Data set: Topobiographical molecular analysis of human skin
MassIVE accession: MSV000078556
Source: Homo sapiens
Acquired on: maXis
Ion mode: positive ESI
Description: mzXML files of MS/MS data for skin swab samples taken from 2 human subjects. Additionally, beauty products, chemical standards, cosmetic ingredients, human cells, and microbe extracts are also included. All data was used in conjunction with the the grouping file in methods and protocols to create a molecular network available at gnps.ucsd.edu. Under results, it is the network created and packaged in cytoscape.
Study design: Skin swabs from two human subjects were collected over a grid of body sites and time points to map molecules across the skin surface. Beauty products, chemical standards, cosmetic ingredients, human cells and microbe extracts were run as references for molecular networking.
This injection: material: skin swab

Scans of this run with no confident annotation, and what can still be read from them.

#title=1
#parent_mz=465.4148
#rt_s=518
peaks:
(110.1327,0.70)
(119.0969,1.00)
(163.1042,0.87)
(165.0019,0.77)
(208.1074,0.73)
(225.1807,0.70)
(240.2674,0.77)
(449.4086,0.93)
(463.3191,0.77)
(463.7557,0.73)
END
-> Ion formula probably C26H57O6+. Another ion of the same compound would help confirm this.

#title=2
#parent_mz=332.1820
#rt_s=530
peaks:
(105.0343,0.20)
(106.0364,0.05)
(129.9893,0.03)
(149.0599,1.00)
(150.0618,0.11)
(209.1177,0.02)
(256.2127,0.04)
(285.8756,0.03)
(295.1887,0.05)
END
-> Ion formula probably C19H26NO4+. A better scan would help confirm this.
Peak assignments: 149.0599 C9H9O2+; 105.0343 C7H5O+

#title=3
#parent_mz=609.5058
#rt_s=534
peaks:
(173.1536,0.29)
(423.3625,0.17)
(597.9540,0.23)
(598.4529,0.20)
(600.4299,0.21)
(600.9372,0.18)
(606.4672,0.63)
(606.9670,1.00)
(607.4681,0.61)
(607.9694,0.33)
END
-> Ion formula probably C32H69N2O8+. Another ion of the same compound would help confirm this.

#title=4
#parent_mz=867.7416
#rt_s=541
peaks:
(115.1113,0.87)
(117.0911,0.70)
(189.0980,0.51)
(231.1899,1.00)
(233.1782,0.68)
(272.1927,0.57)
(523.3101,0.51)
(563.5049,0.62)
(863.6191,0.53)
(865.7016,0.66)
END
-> Ion formula probably C56H99O6+.

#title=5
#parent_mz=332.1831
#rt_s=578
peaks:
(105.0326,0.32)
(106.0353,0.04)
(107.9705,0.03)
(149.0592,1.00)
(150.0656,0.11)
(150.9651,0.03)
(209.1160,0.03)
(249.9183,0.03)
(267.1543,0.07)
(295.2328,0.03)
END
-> Ion formula probably C19H26NO4+. A better scan would help confirm this.
Peak assignments: 149.0592 C9H9O2+; 105.0326 C7H5O+
